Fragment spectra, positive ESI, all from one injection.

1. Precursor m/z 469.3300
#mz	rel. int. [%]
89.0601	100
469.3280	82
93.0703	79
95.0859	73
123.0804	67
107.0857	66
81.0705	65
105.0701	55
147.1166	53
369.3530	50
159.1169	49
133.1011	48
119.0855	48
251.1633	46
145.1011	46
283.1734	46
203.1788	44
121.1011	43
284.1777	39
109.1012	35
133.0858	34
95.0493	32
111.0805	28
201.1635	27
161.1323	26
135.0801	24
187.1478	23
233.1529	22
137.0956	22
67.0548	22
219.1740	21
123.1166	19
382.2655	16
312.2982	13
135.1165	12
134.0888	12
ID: Small ions: 159.1169 C12H15+, 133.1011 C10H13+, 121.1011 C9H13+, 119.0855 C9H11+, 109.1012 C8H13+, 107.0857 C8H11+, 105.0701 C8H9+, 95.0859 C7H11+, 93.0703 C7H9+, 89.0601 C4H9O2+, 81.0705 C6H9+, 67.0548 C5H7+. Possible markers: 89.0601 (polyethylene glycol unit). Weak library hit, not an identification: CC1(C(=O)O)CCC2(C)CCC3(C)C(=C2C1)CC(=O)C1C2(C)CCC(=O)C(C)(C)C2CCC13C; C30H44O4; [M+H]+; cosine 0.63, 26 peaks. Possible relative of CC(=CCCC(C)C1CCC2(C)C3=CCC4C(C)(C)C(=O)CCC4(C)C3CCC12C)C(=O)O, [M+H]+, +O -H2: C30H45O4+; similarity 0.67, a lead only. It comes off at 316 s.

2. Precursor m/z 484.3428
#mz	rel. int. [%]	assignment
93.0705	100	C7H9+
133.1013	59	C10H13+
81.0707	47	C6H9+
151.1120	42	C10H15O+
121.0652	39	C8H9O+
105.0703	38	C8H9+
107.0862	28	C8H11+
119.0858	26	C9H11+
157.1015	24	C12H13+
145.1015	24	C11H13+
95.0860	24	C7H11+
147.1166	20	C11H15+
171.1167	18	C13H15+
259.1691	18	C17H23O2+
123.0805	17	C8H11O+
109.0652	15	C7H9O+
159.1169	15	C12H15+
213.1641	15	C16H21+
209.1329	14	C16H17+
449.3048	14	C30H41O3+
173.1324	14	C13H17+
109.1015	14	C8H13+
121.1016	13	C9H13+
131.0857	13	C10H11+
95.0496	13	C6H7O+
91.0549	13	C7H7+
161.0965	13	C11H13O+
79.0550	12	C6H7+
197.1325	12	C15H17+
175.1117	12	C12H15O+
67.0550	11	C5H7+
143.0857	10	C11H11+
169.1012	10	C13H13+
135.0807	10	C9H11O+
431.2935	10	C30H39O2+
183.1171	10	C14H15+
ID: Ion formula probably C30H46NO4+. It comes off at 324 s.

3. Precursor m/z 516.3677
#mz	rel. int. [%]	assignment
251.1636	100	C15H23O3+
123.0803	70	C8H11O+
516.3686	49	C31H50NO5+ precursor
93.0703	49	C7H9+
203.1430	42	C14H19O+
233.1532	34	C15H21O2+
121.1011	30	C9H13+
145.1009	29	C11H13+
133.1007	28	C10H13+
185.1324	28	C14H17+
137.0954	28	C9H13O+
107.0855	27	C8H11+
81.0702	26	C6H9+
127.0751	26	C7H11O2+
119.0852	26	C9H11+
382.2621	21	C21H36NO5+
471.3080	14	C29H43O5+
95.0860	14	C7H11+
382.2183	14
91.0546	14	C7H7+
382.3013	13
105.0706	12	C8H9+
197.1328	12	C15H17+
111.0802	11	C7H11O+
95.0497	11	C6H7O+
67.0551	10	C5H7+
109.0649	10	C7H9O+
187.1485	9	C14H19+
109.1007	8	C8H13+
215.1418	8
161.1322	8	C12H17+
159.1154	8
147.1160	7	C11H15+
131.0850	7	C10H11+
136.0613	6	C4H10NO4+
78.9387	6
ID: Ion formula probably C31H50NO5+. It comes off at 317 s.
Possible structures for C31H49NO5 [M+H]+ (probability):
0.07 CC(=O)OC1CC2(C)C(C1=C(CC=C(C)C)C(C)=O)C(N)C(O)C1C3(C)CCC(O)C(C)C3CCC12C
0.04 CC(=O)OC1CC2(C)C(CC(O)C3C4(C)CC(N)C(O)C(C)C4CCC32C)C1=C(CC=C(C)C)C(C)=O
0.03 CC(=O)OC1CC2(C)C(CC(O)C3C4(C)CCC(O)C(C)C4CCC32C)C1=C(CCC=C(C)C)C(N)=O
0.86 not listed

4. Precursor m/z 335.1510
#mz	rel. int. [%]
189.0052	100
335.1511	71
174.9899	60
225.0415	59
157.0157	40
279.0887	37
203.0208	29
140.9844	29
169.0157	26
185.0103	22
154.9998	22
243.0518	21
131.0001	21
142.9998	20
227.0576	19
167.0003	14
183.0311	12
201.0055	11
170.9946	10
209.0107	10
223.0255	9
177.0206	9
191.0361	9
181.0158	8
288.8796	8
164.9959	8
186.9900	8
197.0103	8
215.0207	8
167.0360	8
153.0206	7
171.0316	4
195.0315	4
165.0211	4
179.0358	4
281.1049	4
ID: Probably not a sample metabolite as such: nickel adduct ion, NiC16H27N3O+. It comes off at 334 s.

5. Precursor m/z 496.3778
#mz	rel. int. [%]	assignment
93.0704	100	C7H9+
433.3085	80	C30H41O2+
81.0706	72	C6H9+
133.1008	64	C10H13+
105.0698	63	C8H9+
107.0856	62	C8H11+
159.1164	49	C12H15+
145.1010	48	C11H13+
95.0862	47	C7H11+
173.1321	44	C13H17+
451.3195	43	C30H43O3+
496.3757	39	C32H50NO3+ precursor
415.2966	34
157.1010	33	C12H13+
147.1163	32	C11H15+
119.0855	32	C9H11+
227.1418	31	C16H19O+
131.0851	30	C10H11+
123.0803	30	C8H11O+
121.1008	29	C9H13+
171.1161	29	C13H15+
143.0855	27	C11H11+
109.1014	26	C8H13+
211.1477	25	C16H19+
199.1479	24	C15H19+
185.1325	16	C14H17+
67.0549	15	C5H7+
209.1324	14	C16H17+
195.1167	13	C15H15+
295.2051	12	C21H27O+
123.1169	11	C9H15+
375.2644	11
91.0545	11	C7H7+
135.0797	10	C9H11O+
183.1166	10	C14H15+
97.0652	9	C6H9O+
ID: Ion formula probably C32H50NO3+. This spectrum alone may not be enough to confirm it. It comes off at 347 s.

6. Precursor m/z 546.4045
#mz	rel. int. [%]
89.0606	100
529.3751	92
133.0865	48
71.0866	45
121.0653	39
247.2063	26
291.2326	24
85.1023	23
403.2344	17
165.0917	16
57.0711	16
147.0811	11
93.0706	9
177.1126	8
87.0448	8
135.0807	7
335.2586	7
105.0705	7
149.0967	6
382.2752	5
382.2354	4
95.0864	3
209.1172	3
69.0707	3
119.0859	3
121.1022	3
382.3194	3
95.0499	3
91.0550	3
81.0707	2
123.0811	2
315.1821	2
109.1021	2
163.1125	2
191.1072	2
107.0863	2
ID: Small ions: 105.0705 C8H9+, 93.0706 C7H9+, 89.0606 C4H9O2+, 87.0448 C4H7O2+, 85.1023 C6H13+, 71.0866 C5H11+, 57.0711 C4H9+. Possible markers: 89.0606 (polyethylene glycol unit). Formula candidates: C29H56NO8+ 0.17. It comes off at 311 s.

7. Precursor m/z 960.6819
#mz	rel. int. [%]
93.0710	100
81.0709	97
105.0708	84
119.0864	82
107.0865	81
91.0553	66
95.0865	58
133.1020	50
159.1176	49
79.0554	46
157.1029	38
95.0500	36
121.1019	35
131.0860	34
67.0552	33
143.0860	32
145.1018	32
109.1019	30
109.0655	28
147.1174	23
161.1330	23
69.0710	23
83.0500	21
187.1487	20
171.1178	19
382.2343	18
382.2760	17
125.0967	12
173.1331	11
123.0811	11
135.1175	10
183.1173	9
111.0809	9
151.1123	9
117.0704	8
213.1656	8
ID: Small ions: 173.1331 C13H17+, 171.1178 C13H15+, 161.1330 C12H17+, 159.1176 C12H15+, 147.1174 C11H15+, 145.1018 C11H13+, 143.0860 C11H11+, 135.1175 C10H15+, 133.1020 C10H13+, 131.0860 C10H11+, 121.1019 C9H13+, 119.0864 C9H11+, 117.0704 C9H9+, 109.1019 C8H13+, 107.0865 C8H11+, 105.0708 C8H9+, 95.0865 C7H11+, 95.0500 C6H7O+, 93.0710 C7H9+, 91.0553 C7H7+, 83.0500 C5H7O+, 81.0709 C6H9+, 79.0554 C6H7+, 69.0710 C5H9+, 67.0552 C5H7+. Possible markers: 91.0553 (benzyl or tropylium). It comes off at 340 s.

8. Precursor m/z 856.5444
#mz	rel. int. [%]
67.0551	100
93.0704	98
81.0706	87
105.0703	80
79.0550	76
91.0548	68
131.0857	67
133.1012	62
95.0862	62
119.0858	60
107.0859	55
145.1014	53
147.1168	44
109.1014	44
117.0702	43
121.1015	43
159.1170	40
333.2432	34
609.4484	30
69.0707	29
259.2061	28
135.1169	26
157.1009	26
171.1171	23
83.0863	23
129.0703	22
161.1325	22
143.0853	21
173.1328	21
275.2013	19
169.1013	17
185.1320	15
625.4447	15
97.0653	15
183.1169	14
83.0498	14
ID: Small ions: 173.1328 C13H17+, 171.1171 C13H15+, 169.1013 C13H13+, 161.1325 C12H17+, 159.1170 C12H15+, 147.1168 C11H15+, 145.1014 C11H13+, 135.1169 C10H15+, 133.1012 C10H13+, 131.0857 C10H11+, 129.0703 C10H9+, 121.1015 C9H13+, 119.0858 C9H11+, 117.0702 C9H9+, 109.1014 C8H13+, 107.0859 C8H11+, 105.0703 C8H9+, 95.0862 C7H11+, 93.0704 C7H9+, 91.0548 C7H7+, 83.0863 C6H11+, 81.0706 C6H9+, 79.0550 C6H7+, 69.0707 C5H9+, 67.0551 C5H7+. Possible markers: 91.0548 (benzyl or tropylium). It comes off at 330 s.

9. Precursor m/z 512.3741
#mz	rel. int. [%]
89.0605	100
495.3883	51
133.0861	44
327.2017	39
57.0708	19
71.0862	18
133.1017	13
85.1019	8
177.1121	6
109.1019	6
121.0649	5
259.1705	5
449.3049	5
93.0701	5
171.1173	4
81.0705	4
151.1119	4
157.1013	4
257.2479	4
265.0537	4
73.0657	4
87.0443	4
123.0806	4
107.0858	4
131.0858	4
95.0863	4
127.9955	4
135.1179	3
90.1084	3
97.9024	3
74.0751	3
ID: Small ions: 133.1017 C10H13+, 109.1019 C8H13+, 93.0701 C7H9+, 89.0605 C4H9O2+, 85.1019 C6H13+, 71.0862 C5H11+, 57.0708 C4H9+. Possible markers: 89.0605 (polyethylene glycol unit). It comes off at 324 s.

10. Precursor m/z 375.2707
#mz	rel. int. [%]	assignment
121.1020	100	C9H13+
119.0865	97	C9H11+
93.0710	87	C7H9+
105.0709	80	C8H9+
145.1020	76	C11H13+
107.0867	63	C8H11+
81.0710	61	C6H9+
133.1019	52	C10H13+
157.1022	49	C12H13+
95.0867	48	C7H11+
131.0863	45	C10H11+
95.0503	37	C6H7O+
375.2702	36	C27H35O+ precursor
91.0553	36	C7H7+
159.1174	35	C12H15+
143.0862	32	C11H11+
147.1176	32	C11H15+
187.1481	28	C14H19+
79.0554	27	C6H7+
135.1177	27	C10H15+
121.0656	23	C8H9O+
171.1175	23	C13H15+
173.1333	22	C13H17+
67.0552	21	C5H7+
109.1020	20	C8H13+
109.0657	19	C7H9O+
117.0706	18	C9H9+
183.1179	18	C14H15+
197.1337	16	C15H17+
69.0709	16	C5H9+
123.0813	16	C8H11O+
161.0970	15	C11H13O+
185.1337	14	C14H17+
169.1020	14	C13H13+
199.1494	14	C15H19+
55.0553	13	C4H7+
ID: Ion formula probably C27H35O+. It comes off at 317 s.
Possible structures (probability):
0.13 3-hydroxy-10'-apo-alpha-carotenal, CC(C=CC=O)=CC=CC=C(C)C=CC=C(C)C=CC1C(C)=CC(O)CC1(C)C as [M+H-H2O]+
0.09 CC(C=CC=O)=CC=CC=C(C)C=CC=C(C)C=CC1C(C)=CC=CC1(C)C as [M+H]+ (in silico)
0.78 not listed

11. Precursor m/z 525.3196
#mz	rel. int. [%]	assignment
525.3192	100	C30H46NaO6+ precursor
411.2515	25
191.0681	13	C9H12NaO3+
305.1374	7
425.2667	6
493.2931	5	C29H42NaO5+
273.1099	2	C14H18NaO4+
189.0899	2	C10H14NaO2+
479.3128	2	C29H44NaO4+
259.1303	1	C14H20NaO3+
508.3138	1
447.4778	1
119.0862	1	C9H11+
135.0420	1	C6H8NaO2+
407.6603	1
367.2239	1	C22H32NaO3+
289.1411	1	C15H22NaO4+
192.2278	1
123.1311	1
ID: Ion formula probably C30H46NaO6+. It comes off at 322 s.

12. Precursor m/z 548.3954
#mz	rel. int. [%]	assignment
485.3268	100	C30H45O5+
203.1797	94	C15H23+
147.1169	50	C11H15+
95.0861	50	C7H11+
105.0704	49	C8H9+
119.0858	46	C9H11+
81.0706	37	C6H9+
107.0860	36	C8H11+
548.3978	36	C32H54NO6+ precursor
133.1014	36	C10H13+
109.1017	34	C8H13+
93.0703	32	C7H9+
231.1384	29	C15H19O2+
135.0814	26	C9H11O+
121.1016	25	C9H13+
123.0809	20	C8H11O+
161.1325	20	C12H17+
79.0550	19	C6H7+
145.1013	16	C11H13+
121.0650	16	C8H9O+
97.0654	15	C6H9O+
91.0548	15	C7H7+
135.1169	15	C10H15+
151.0754	14	C9H11O2+
69.0707	14	C5H9+
249.1503	12	C15H21O3+
123.1171	7	C9H15+
173.0960	7	C12H13O+
95.0495	7	C6H7O+
265.1442	7	C15H21O4+
159.1168	7	C12H15+
251.1641	6	C15H23O3+
161.0963	6	C11H13O+
67.0551	6	C5H7+
109.0651	6	C7H9O+
83.0494	6	C5H7O+
ID: C32H54NO6+; most likely C32H50O6 as [M+NH4]+. No structure assigned. It comes off at 321 s.

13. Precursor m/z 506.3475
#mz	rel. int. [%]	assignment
506.3466	100	C29H48NO6+ precursor
107.0860	27	C8H11+
95.0863	26	C7H11+
147.1174	26	C11H15+
119.0859	26	C9H11+
93.0705	22	C7H9+
133.1018	21	C10H13+
109.1017	20	C8H13+
81.0707	19	C6H9+
121.1015	19	C9H13+
145.1010	19	C11H13+
105.0703	18	C8H9+
203.1797	16	C15H23+
123.0809	13	C8H11O+
69.0706	13	C5H9+
127.0751	12	C7H11O2+
95.0495	11	C6H7O+
83.0498	11	C5H7O+
159.1166	11	C12H15+
135.1169	11	C10H15+
99.0447	10	C5H7O2+
191.1078	6	C12H15O2+
161.1328	6	C12H17+
97.0653	6	C6H9O+
109.0652	6	C7H9O+
91.0547	5	C7H7+
443.3188	5	C28H43O4+
67.0550	5	C5H7+
71.0499	5	C4H7O+
149.0962	5	C10H13O+
489.3246	5	C29H45O6+
471.3225	5
131.0862	4	C10H11+
137.0962	4	C9H13O+
163.1122	4	C11H15O+
201.1645	4	C15H21+
ID: Ion formula probably C29H48NO6+. It comes off at 313 s.

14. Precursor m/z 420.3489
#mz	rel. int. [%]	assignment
287.2376	100	C20H31O+
205.1595	75	C14H21O+
135.0808	40	C9H11O+
123.0811	35	C8H11O+
95.0864	23	C7H11+
81.0708	21	C6H9+
177.1645	20	C13H21+
121.1017	17	C9H13+
109.1019	17	C8H13+
135.1172	16	C10H15+
107.0863	13	C8H11+
109.0653	12	C7H9O+
93.0706	11	C7H9+
187.1487	9	C14H19+
119.0861	8	C9H11+
147.1175	8	C11H15+
375.2894	8	C24H39O3+
137.0962	7	C9H13O+
149.0965	7	C10H13O+
269.2263	7
251.1651	7	C15H23O3+
161.1332	7	C12H17+
163.1489	6	C12H19+
83.0865	6	C6H11+
382.2837	5
145.1017	3
69.0709	3
420.3494	3	C26H46NO3+ precursor
123.1178	3
133.1016	3
83.0500	3
177.1280	3
111.0810	3
163.1120	3
217.1597	3
382.3257	3
ID: Ion formula probably C26H46NO3+. It comes off at 326 s.

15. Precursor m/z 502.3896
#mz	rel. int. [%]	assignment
502.3908	100	C31H52NO4+ precursor
107.0863	23	C8H11+
145.1018	20	C11H13+
382.2745	16
382.2358	16
123.0812	14	C8H11O+
93.0709	13	C7H9+
81.0708	13	C6H9+
95.0497	12	C6H7O+
95.0862	12	C7H11+
119.0859	9	C9H11+
133.1013	9	C10H13+
135.1171	9	C10H15+
203.1796	8	C15H23+
382.3157	8
243.2102	7	C18H27+
111.0816	7	C7H11O+
121.1016	7	C9H13+
393.3894	7
217.1581	6	C15H21O+
105.0706	6	C8H9+
447.3446	6	C28H47O4+
259.2116	6
ID: Ion formula probably C31H52NO4+. It comes off at 339 s.

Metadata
Sample origin: Globba schomburgkii
Mass spectrometer: Q Exactive
This injection: method: Q Exactive, reverse phase C18, ESI positive; extract: ethyl acetate (100%); material: leaves
Project: sdiv ecometabolomics toydataset
Tags: ecometabolomics
